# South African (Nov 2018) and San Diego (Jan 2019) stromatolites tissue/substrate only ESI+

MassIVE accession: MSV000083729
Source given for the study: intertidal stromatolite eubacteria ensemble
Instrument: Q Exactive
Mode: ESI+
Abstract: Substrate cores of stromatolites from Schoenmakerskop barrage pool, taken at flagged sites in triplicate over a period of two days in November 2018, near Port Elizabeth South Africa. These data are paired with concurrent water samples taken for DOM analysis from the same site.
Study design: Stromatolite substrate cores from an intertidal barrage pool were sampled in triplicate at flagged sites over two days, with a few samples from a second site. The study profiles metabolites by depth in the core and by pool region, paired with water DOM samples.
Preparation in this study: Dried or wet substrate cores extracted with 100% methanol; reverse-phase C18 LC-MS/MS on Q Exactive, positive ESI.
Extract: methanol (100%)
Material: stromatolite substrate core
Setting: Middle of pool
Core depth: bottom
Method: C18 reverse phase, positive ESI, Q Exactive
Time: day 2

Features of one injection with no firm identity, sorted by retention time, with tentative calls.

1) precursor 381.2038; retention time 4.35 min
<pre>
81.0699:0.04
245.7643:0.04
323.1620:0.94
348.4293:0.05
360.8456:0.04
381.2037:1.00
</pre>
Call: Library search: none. Tentative formulas, best first: C17H34O7P+ (64% of fragment height).

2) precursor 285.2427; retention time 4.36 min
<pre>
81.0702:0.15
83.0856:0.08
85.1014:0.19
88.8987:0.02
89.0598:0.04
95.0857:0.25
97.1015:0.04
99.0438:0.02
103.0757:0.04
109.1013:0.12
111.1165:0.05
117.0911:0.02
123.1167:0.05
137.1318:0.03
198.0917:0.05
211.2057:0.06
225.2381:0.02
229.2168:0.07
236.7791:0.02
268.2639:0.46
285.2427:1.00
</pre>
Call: Ion formula C17H33O3+; adduct and structure open. (p = 1.00).
Annotated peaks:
  81.0702 C6H9+
  83.0856 C6H11+
  85.1014 C6H13+
  95.0857 C7H11+
  97.1015 C7H13+
  99.0438 C5H7O2+
  103.0757 C5H11O2+
  109.1013 C8H13+
  111.1165 C8H15+
  117.0911 C6H13O2+
  123.1167 C9H15+
  137.1318 C10H17+
  211.2057 C14H27O+
  229.2168 C14H29O2+
  285.2427 C17H33O3+ precursor

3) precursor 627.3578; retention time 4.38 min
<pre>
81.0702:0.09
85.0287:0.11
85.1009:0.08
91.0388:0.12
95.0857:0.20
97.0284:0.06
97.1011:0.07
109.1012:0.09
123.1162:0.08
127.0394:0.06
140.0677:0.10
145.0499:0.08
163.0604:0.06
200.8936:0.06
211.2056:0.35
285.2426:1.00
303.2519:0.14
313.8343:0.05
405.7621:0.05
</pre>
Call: Tentative composition C29H55O14+.
Annotated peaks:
  81.0702 C6H9+
  85.0287 C4H5O2+
  85.1009 C6H13+
  91.0388 C3H7O3+
  95.0857 C7H11+
  97.0284 C5H5O2+
  97.1011 C7H13+
  109.1012 C8H13+
  123.1162 C9H15+
  127.0394 C6H7O3+
  145.0499 C6H9O4+
  163.0604 C6H11O5+
  211.2056 C14H27O+
  285.2426 C17H33O3+
  303.2519 C17H35O4+

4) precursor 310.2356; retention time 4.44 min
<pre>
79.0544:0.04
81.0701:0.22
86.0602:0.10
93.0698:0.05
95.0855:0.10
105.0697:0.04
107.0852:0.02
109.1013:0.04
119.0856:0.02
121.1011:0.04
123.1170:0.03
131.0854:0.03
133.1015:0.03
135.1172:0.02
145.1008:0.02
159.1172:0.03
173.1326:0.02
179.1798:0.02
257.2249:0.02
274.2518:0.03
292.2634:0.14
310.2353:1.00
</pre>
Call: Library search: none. No confident formula. By mass alone: 121.1011 C9H13+, 109.1013 C8H13+, 107.0852 C8H11+, 105.0697 C8H9+, 95.0855 C7H11+, 93.0698 C7H9+, 86.0602 C4H8NO+, 81.0701 C6H9+, 79.0544 C6H7+.

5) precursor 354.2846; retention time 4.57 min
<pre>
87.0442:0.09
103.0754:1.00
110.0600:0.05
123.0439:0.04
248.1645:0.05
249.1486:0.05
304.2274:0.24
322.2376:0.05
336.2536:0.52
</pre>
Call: Tentative composition C17H40NO6+. A better scan would help confirm this. (p = 0.68).
Structure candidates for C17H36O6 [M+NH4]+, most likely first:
  28% CCCCOCCOCCOCOCCOCCOCCCC
  72% none of these
Annotated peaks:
  87.0442 C4H7O2+
  103.0754 C5H11O2+
  123.0439 C7H7O2+

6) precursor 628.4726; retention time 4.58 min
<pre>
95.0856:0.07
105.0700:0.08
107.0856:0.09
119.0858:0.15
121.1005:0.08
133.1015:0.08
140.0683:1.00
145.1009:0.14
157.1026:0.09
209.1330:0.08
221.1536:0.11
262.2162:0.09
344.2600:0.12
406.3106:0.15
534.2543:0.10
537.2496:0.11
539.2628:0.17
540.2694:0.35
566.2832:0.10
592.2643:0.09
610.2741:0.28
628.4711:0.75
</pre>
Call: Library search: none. No confident formula. By mass alone: 145.1009 C11H13+, 133.1015 C10H13+, 119.0858 C9H11+, 107.0856 C8H11+, 105.0700 C8H9+, 95.0856 C7H11+.

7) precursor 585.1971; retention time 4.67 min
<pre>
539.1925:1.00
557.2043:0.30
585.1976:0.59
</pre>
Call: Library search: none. Tentative formulas, best first: C30H33O12+ (79% of fragment height); C22H37N2O14S+ (86% of fragment height). The first would be C30H32O12 as [M+H]+. If C30H33O12+: main product ions: 557.2043 C29H33O11+, 539.1925 C29H31O10+. Neutral losses: CO to 557.2043, CH2O2 to 539.1925.

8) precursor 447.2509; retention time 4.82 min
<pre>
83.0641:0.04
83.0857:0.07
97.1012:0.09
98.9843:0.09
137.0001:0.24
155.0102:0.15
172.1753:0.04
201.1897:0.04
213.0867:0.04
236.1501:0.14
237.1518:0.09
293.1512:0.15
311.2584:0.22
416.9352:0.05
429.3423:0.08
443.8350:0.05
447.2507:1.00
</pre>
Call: Ion formula C27H36NaO4+; adduct and structure open. This ion alone may not settle the call.

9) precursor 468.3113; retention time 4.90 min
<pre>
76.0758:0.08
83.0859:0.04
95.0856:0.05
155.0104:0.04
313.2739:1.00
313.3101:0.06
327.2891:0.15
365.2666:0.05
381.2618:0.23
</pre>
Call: Tentative composition C22H47NO7P+. A better scan would help confirm this. (p = 0.55).
Annotated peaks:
  76.0758 C3H10NO+
  83.0859 C6H11+
  95.0856 C7H11+
  155.0104 C3H8O5P+
  313.2739 C19H37O3+
  313.3101 C20H41O2+
  327.2891 C20H39O3+

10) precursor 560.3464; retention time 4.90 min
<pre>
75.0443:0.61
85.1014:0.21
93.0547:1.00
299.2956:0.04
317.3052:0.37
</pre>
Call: Tentatively the lipid SQMG O-16:0 (C25H50O10S, [M+NH4]+). (p = 0.61).
Annotated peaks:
  75.0443 C3H7O2+
  85.1014 C6H13+
  93.0547 C3H9O3+
  299.2956 C19H39O2+
  317.3052 C19H41O3+

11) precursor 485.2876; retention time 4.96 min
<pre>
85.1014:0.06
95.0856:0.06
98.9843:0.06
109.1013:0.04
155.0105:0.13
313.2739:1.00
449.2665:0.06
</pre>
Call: Likely the lipid LPG 16:0 (C22H45O9P, [M+H]+). (p = 0.71).
Annotated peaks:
  85.1014 C6H13+
  95.0856 C7H11+
  98.9843 H4O4P+
  109.1013 C8H13+
  155.0105 C3H8O5P+
  313.2739 C19H37O3+
  449.2665 C22H42O7P+

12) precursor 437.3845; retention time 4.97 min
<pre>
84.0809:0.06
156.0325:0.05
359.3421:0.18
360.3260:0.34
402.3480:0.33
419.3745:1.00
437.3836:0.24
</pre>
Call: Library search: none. Tentative formulas, best first: C25H49N4O2+ (100% of fragment height). Neutral losses: H2O to 419.3745, H2O + NH3 to 402.3480. By mass alone: 84.0809 C5H10N+.

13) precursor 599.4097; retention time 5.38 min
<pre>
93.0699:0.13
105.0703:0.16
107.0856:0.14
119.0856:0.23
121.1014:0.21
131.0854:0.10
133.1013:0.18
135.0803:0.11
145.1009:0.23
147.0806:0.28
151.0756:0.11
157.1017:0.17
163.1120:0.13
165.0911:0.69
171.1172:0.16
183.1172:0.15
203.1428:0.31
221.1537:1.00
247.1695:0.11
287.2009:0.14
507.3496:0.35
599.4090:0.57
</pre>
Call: Tentative composition C40H55O4+. (p = 0.81).
Annotated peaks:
  93.0699 C7H9+
  105.0703 C8H9+
  107.0856 C8H11+
  119.0856 C9H11+
  121.1014 C9H13+
  131.0854 C10H11+
  133.1013 C10H13+
  135.0803 C9H11O+
  145.1009 C11H13+
  147.0806 C10H11O+
  151.0756 C9H11O2+
  157.1017 C12H13+
  163.1120 C11H15O+
  165.0911 C10H13O2+
  171.1172 C13H15+
  183.1172 C14H15+
  203.1428 C14H19O+
  221.1537 C14H21O2+
  247.1695 C16H23O2+
  287.2009 C19H27O2+
  507.3496 C33H47O4+
  599.4090 C40H55O4+ precursor

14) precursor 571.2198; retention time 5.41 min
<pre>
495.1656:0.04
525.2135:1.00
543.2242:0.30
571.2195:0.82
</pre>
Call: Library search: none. Tentative formulas, best first: C30H35O11+ (75% of fragment height). Neutral losses: CO to 543.2242, CH2O2 to 525.2135.

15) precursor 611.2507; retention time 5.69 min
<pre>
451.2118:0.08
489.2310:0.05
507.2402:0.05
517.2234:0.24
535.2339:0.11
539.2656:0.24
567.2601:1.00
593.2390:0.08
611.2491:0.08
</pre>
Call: Ion C34H35N4O7+, likely [M+H]+ of C34H34N4O7; structure open. Likely class: Tetrapyrroles and derivatives. (p = 0.84).
Annotated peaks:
  535.2339 C32H31N4O4+
  539.2656 C32H35N4O4+
  567.2601 C33H35N4O5+
  593.2390 C34H33N4O6+
  611.2491 C34H35N4O7+ precursor
